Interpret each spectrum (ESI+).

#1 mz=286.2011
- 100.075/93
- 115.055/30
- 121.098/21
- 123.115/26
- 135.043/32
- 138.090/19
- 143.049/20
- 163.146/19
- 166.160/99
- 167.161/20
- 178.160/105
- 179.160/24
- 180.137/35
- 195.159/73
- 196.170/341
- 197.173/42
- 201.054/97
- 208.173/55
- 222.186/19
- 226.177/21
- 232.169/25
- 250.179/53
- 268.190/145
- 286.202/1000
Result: Losses from the precursor: H2O to 268.190, 2 H2O to 250.179. Fragments with one fitting formula: 166.160 C11H20N+. tR 2.7 min.

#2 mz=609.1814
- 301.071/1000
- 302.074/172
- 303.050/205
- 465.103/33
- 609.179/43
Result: Ion C28H33O15+, likely [M]+ of C28H33O15; structure open. tR 3.3 min.
Assigned peaks: 301.071 C16H13O6+; 303.050 C15H11O7+; 609.179 C28H33O15+ (precursor)

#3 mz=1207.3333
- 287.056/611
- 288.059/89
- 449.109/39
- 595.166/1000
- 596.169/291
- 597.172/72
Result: Tentative composition C54H63O31+. This ion alone may not settle the call. Much of the strong signal is not assigned to this ion. tR 3.2 min.

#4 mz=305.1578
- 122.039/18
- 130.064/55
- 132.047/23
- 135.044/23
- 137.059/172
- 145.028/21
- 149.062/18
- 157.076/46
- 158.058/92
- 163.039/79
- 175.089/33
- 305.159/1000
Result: Candidate ion formulas, none certain: C12H26NaO7+ (55% of fragment height). tR 2.2 min.

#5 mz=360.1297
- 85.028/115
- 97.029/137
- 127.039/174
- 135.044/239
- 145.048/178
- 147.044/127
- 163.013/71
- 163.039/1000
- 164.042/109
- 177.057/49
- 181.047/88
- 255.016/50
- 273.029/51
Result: Ion C15H22NO9+, likely [M+NH4]+ of C15H18O9; structure open. tR 2.1 min.
Assigned peaks: 85.028 C4H5O2+; 127.039 C6H7O3+; 135.044 C8H7O2+; 147.044 C9H7O2+; 163.039 C9H7O3+ loss of C6H15NO6
Candidates for C15H18O9 [M+NH4]+, with the chance of each: 0.09 Glucocaffeic acid, O=C(O)C=Cc1ccc(OC2OC(CO)C(O)C(O)C2O)c(O)c1; 0.08 Caffeic acid hexoside, O=C(C=Cc1ccc(O)c(O)c1)OC1OC(CO)C(O)C(O)C1O; 0.83 none of these

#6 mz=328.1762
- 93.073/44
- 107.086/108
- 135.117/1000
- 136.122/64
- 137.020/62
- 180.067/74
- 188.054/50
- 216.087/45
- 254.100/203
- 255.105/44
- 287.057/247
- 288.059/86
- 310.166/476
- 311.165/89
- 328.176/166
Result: Candidate ion formulas, none certain: C16H26NO6+ (43% of fragment height). If right, neutral C16H25NO6, [M+H]+. Under C16H26NO6+: peaks explained: 310.166 C16H24NO5+, 216.087 C9H14NO5+, 135.117 C10H15+, 107.086 C8H11+. Losses from the precursor: H2O to 310.166. tR 3.1 min.

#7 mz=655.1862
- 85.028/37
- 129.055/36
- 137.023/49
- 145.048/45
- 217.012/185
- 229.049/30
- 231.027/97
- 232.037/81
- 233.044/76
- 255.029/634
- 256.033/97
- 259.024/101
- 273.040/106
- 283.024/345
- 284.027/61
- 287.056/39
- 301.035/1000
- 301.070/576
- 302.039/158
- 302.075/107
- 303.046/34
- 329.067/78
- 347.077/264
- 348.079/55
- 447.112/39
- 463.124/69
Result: Tentative composition C29H35O17+. tR 3.3 min.
Assigned peaks: 137.023 C7H5O3+; 233.044 C12H9O5+; 259.024 C13H7O6+; 273.040 C14H9O6+; 301.035 C15H9O7+; 301.070 C16H13O6+; 347.077 C17H15O8+; 463.124 C22H23O11+ loss of C7H12O6

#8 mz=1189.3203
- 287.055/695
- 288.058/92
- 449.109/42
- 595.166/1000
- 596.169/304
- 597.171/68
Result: Tentative composition C54H61O30+. Much of the strong signal is not assigned to this ion. tR 3.2 min.

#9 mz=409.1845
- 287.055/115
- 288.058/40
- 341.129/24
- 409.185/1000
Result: Composition C19H30NaO8+; not identified further. A better scan would help confirm this. tR 3.2 min.

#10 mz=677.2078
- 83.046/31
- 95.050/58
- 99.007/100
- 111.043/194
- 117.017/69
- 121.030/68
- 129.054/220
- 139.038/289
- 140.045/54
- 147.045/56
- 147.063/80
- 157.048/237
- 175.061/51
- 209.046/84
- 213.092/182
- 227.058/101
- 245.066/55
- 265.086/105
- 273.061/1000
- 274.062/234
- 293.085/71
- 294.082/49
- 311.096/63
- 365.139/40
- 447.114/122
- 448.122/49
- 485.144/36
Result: Fragments with one fitting formula: 140.045 C5H6N3O2+, 99.007 C4H3O3+. tR 2.6 min.

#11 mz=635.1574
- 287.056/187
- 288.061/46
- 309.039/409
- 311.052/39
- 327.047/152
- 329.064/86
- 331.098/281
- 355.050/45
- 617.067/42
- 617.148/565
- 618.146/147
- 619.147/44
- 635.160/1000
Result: Ion C27H32NaO16+, likely [M+Na]+ of C27H32O16; structure open. tR 3.2 min.
Assigned peaks: 287.056 C15H11O6+; 309.039 C17H9O6+; 311.052 C15H12NaO6+; 327.047 C15H12NaO7+; 355.050 C11H15O13+; 617.148 C27H30NaO15+ loss of H2O; 635.160 C27H32NaO16+ (precursor)

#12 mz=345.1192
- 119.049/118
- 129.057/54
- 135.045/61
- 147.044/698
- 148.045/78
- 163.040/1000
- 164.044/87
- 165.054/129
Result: Tentative composition C15H21O9+. tR 2.5 min.
Assigned peaks: 119.049 C8H7O+; 147.044 C9H7O2+ loss of C6H14O7; 163.040 C9H7O3+ loss of C6H14O6; 165.054 C9H9O3+ loss of C6H12O6

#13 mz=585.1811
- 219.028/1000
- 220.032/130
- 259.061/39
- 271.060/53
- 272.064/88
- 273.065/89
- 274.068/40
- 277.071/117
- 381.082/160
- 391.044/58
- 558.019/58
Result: Tentative composition C26H33O15+. tR 3.3 min.
Assigned peaks: 219.028 C11H7O5+; 271.060 C15H11O5+; 277.071 C14H13O6+; 381.082 C17H17O10+

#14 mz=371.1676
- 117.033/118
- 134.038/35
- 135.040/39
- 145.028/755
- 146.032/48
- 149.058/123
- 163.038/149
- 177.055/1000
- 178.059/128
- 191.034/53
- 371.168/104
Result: Tentative composition C18H27O8+. tR 2.3 min.
Assigned peaks: 117.033 C8H5O+; 145.028 C9H5O2+; 163.038 C9H7O3+; 177.055 C10H9O3+ loss of C8H18O5; 191.034 C10H7O4+ loss of C8H20O4; 371.168 C18H27O8+ (precursor)

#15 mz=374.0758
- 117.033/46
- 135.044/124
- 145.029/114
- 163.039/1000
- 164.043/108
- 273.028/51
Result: Candidate ion formulas, none certain: C14H17ClN3O7+ (95% of fragment height). If right, neutral C14H16ClN3O7, [M+H]+. Under C14H17ClN3O7+: fragment formulas: 273.028 C10H10ClN2O5+, 163.039 C9H7O3+, 145.029 C9H5O2+, 135.044 C8H7O2+. tR 2.2 min.

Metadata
Source given for the study: food metagenome
Mass spectrometer: maXis
Food type: Cherries_sweet_raw_Queen_Anne_Bing
Material: orchard view cherry
Setting: food
Method: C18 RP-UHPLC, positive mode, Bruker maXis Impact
Extract: ethanol
Data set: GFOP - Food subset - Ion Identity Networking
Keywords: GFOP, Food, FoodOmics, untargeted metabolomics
